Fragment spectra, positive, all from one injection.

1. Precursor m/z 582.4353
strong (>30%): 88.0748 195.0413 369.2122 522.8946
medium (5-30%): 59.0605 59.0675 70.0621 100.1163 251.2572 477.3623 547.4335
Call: Small ions: 88.0748 C4H10NO+, 59.0605 C2H7N2+. Observed at 238 s.

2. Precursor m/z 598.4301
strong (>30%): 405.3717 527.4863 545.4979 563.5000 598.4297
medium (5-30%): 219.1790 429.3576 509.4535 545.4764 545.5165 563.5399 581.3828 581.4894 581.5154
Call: Ion formula C33H60NO8+; adduct and structure open. This scan alone may not settle the call. Observed at 239 s.

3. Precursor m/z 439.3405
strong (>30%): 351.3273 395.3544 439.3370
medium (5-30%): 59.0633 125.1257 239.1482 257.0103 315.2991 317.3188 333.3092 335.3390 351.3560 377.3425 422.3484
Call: Unassigned. Observed at 242 s.

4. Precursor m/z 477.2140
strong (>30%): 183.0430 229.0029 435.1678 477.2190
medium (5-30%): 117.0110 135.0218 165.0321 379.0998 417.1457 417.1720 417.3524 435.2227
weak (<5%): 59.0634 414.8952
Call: Ion formula probably C22H39O7P2+. Observed at 243 s.
Annotated peaks: 135.0218 C4H8O3P+; 165.0321 C5H10O4P+; 229.0029 C5H11O6P2+; 435.1678 C19H33O7P2+ loss of C3H6; 477.2190 C22H39O7P2+ precursor

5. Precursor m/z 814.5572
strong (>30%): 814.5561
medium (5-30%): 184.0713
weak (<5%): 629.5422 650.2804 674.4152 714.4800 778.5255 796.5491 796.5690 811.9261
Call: Ion formula probably C44H81NO10P+. This scan alone may not settle the call. Observed at 244 s.

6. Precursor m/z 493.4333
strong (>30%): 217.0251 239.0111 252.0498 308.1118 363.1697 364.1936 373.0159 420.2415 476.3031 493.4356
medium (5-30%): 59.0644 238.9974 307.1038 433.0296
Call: No confident match or formula. Observed at 246 s.

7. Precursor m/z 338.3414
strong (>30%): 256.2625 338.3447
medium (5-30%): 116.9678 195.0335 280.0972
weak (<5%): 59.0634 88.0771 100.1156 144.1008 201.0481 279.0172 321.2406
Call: [M+H]+ of C22H43NO; a weak lead is N-cyclohexylhexadecanamide, CCCCCCCCCCCCCCCC(=O)NC1CCCCC1 or something close to it. Observed at 255 s.
Structure candidates for C22H43NO [M+H]+, most likely first: N-cyclohexylhexadecanamide, CCCCCCCCCCCCCCCC(=O)NC1CCCCC1: 55%; C=CCCCCNC(=O)CCCCCCCCCCCCCCC (in silico): 5%; something else: 40%
Annotated peaks: 88.0771 C4H10NO+; 256.2625 C16H34NO+ loss of C6H10; 338.3447 C22H44NO+ precursor

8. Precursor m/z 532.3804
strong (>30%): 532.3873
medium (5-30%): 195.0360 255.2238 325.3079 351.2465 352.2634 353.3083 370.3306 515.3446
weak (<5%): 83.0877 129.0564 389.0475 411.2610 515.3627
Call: Losses from the precursor: C6H10O5 to 370.3306. Observed at 260 s.

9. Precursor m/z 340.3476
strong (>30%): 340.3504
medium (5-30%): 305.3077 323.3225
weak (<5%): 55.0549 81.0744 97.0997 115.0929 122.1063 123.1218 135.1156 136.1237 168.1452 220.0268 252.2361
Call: Ion formula probably C22H44NO+. The selected precursor is its M+2 isotope peak. Observed at 276 s.

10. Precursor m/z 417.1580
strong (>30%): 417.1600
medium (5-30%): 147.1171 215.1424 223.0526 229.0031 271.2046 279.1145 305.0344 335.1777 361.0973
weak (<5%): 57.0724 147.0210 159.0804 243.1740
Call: [M+H]+ of C19H30O6P2, probably CC(C)(C)c1ccc(OP2OCC3(COP(O)OC3)CO2)c(C(C)(C)C)c1. Likely class: Benzene and substituted derivatives. Observed at 282 s.
Structure candidates for C19H30O6P2 [M+H]+, most likely first: CC(C)(C)c1ccc(OP2OCC3(COP(O)OC3)CO2)c(C(C)(C)C)c1: 79%; something else: 21%
Annotated peaks: 147.0210 C5H8O3P+; 147.1171 C11H15+; 159.0804 C11H11O+; 215.1424 C15H19O+; 223.0526 C11H12O3P+; 229.0031 C5H11O6P2+; 243.1740 C17H23O+; 305.0344 C11H15O6P2+; 335.1777 C19H28O3P+ loss of H3O3P; 361.0973 C15H23O6P2+ loss of C4H8; 417.1600 C19H31O6P2+ precursor

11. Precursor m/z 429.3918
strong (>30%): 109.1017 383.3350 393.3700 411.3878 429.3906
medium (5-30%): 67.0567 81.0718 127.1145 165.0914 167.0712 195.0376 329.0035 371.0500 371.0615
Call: Losses from the precursor: 2 H2O to 393.3700. Small ions: 109.1017 C8H13+. Observed at 283 s.

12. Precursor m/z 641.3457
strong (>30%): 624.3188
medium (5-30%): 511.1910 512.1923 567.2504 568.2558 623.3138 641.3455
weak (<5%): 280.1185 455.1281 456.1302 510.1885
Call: Tentative formulas, best first: C39H46N4NaO3+ (89% of fragment height); C35H49N2O9+ (86% of fragment height); C35H50ClN4O5+ (91% of fragment height). Losses from the precursor: NH3 to 624.3188. Observed at 289 s.

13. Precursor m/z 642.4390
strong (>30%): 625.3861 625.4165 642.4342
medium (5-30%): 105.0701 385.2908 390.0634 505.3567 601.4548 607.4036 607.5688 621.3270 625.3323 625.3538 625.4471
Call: Losses from the precursor: NH3 to 625.4165, H2O + NH3 to 607.4036. Small ions: 105.0701 C8H9+. Observed at 304 s.

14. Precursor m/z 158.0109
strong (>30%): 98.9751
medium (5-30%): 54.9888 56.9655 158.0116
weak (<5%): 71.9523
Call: Reads as inorganic or metal-containing ion. Observed at 308 s.

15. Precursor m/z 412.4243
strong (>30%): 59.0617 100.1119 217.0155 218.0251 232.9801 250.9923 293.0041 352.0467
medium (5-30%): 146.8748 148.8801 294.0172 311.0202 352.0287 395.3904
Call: Small ions: 100.1119 C6H14N+, 59.0617 C2H7N2+. Observed at 309 s.

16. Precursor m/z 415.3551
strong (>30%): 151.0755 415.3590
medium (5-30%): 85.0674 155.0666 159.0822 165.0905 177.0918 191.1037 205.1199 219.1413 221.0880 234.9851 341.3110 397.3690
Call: Ion formula C28H47O2+; adduct and structure open. This scan alone may not settle the call. Observed at 309 s.

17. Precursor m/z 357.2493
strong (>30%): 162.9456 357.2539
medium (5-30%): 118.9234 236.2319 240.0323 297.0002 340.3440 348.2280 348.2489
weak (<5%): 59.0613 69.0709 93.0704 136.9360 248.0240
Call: Small ions: 93.0704 C7H9+, 69.0709 C5H9+, 59.0613 C2H7N2+. Observed at 311 s.

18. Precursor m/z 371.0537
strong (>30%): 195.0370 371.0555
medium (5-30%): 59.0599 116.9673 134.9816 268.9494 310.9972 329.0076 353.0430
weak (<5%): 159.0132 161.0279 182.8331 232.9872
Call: Reads as metal adduct ion. Observed at 311 s.

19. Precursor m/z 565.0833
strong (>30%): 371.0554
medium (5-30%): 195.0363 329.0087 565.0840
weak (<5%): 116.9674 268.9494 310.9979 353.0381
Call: Tentative formulas, best first: C27H22N2O8PS+ (100% of fragment height). Observed at 312 s.

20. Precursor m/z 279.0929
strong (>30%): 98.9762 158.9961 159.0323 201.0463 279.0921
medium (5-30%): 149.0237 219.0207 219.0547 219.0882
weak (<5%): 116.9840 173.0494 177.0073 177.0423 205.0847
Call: Ion formula C18H16OP+; adduct and structure open. Much of the strong signal is not assigned to this ion. Observed at 319 s.

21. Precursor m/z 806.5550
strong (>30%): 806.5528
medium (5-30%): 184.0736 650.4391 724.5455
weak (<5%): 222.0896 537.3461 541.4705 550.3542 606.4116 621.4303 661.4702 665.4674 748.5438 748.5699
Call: Ion formula probably C42H81NO11P+. Observed at 320 s.
Annotated peaks: 184.0736 C5H15NO4P+; 222.0896 C8H17NO4P+; 550.3542 C27H53NO8P+; 606.4116 C31H61NO8P+; 650.4391 C33H65NO9P+; 724.5455 C38H79NO9P+ loss of C4H2O2; 806.5528 C42H81NO11P+ precursor

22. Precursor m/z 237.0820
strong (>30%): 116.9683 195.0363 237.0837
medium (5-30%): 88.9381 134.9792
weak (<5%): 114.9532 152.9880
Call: Likely calcium adduct ion: CaC8H21O3S+. Observed at 332 s.

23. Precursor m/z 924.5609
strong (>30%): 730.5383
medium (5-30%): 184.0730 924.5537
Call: Ion formula probably C47H84NNaO13P+. This ion alone may not settle the call. Observed at 344 s.

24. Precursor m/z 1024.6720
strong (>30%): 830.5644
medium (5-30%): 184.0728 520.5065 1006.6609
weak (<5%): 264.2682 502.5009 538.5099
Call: Ion C52H98NO18+, likely [M+H]+ of C52H97NO18; structure open. Likely class: Sphingolipids. This scan alone may not settle the call. Observed at 346 s.
Structure candidates for C52H97NO18 [M+H]+, most likely first: CCCCCCCCCCCCCC=CC(O)C(COC1OC(CO)C(OC2OC(CO)C(OC3OC(CO)C(O)C(O)C3O)C(O)C2O)C(O)C1O)NC(=O)CCCCCCCCCCCCCCC: 9%; CCCCCCCCCCCCCCCCCCCCCCCCCCCC=CC(O)C(COC1OC(CO)C(OC2OC(CO)C(OC3OC(CO)C(O)C(O)C3O)C(O)C2O)C(O)C1O)NC(C)=O: 6%; iGb3Cer d18:0/16:1, CCCCCCC=CCCCCCCCC(=O)NC(COC1OC(CO)C(OC2OC(CO)C(O)C(OC3OC(CO)C(O)C(O)C3O)C2O)C(O)C1O)C(O)CCCCCCCCCCCCCCC: 4%; CCCCCCCCCCCCCC=CC(O)C(COC1OC(COC2OC(COC3OC(CO)C(O)C(O)C3O)C(O)C(O)C2O)C(O)C(O)C1O)NC(=O)CCCCCCCCCCCCCCC: 3%; something else: 78%
Annotated peaks: 830.5644 C44H80NO13+

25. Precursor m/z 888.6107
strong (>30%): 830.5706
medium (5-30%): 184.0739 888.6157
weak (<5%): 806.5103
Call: Ion formula probably C51H87NO9P+. Observed at 349 s.
Annotated peaks: 184.0739 C5H15NO4P+; 830.5706 C48H81NO8P+ loss of C3H6O; 888.6157 C51H87NO9P+ precursor

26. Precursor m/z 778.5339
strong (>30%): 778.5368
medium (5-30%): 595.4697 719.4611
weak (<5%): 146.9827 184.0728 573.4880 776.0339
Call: Ion formula probably C42H78NNaO8P+. Likely class: Glycerophospholipids. Observed at 350 s.
Annotated peaks: 146.9827 C2H5NaO4P+; 719.4611 C39H69NaO8P+ loss of C3H9N; 778.5368 C42H78NNaO8P+ precursor

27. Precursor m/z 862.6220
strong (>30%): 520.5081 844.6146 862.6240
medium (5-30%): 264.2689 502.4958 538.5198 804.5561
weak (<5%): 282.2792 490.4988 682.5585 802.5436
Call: Tentatively the lipid Hex2Cer 34:1;O2 (C46H87NO13, [M+H]+). Observed at 358 s.
Annotated peaks: 264.2689 C18H34N+; 502.4958 C34H64NO+; 520.5081 C34H66NO2+; 538.5198 C34H68NO3+; 682.5585 C40H76NO7+; 844.6146 C46H86NO12+ loss of H2O; 862.6240 C46H88NO13+ precursor

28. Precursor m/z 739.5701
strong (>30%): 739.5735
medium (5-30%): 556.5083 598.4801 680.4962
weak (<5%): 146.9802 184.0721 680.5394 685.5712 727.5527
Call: Ion C40H81N2NaO6P+, likely [M+Na]+ of C40H81N2O6P; structure open. Likely class: Sphingolipids. Observed at 368 s.
Annotated peaks: 680.4962 C37H72NNaO6P+ loss of C3H9N; 739.5735 C40H81N2NaO6P+ precursor

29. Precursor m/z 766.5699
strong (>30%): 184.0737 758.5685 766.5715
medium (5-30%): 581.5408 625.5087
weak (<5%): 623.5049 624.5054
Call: Ion formula C44H81NO7P+; adduct and structure open. Observed at 378 s.

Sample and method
Source: Homo sapiens
Study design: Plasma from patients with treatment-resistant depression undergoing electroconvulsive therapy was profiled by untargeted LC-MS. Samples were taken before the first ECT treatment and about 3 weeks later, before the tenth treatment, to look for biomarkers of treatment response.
Treatment: electroconvulsive therapy
Time: baseline before first ECT
Material: blood plasma
Method: QTOF positive mode
Clinical group: treatment-resistant depression
Project: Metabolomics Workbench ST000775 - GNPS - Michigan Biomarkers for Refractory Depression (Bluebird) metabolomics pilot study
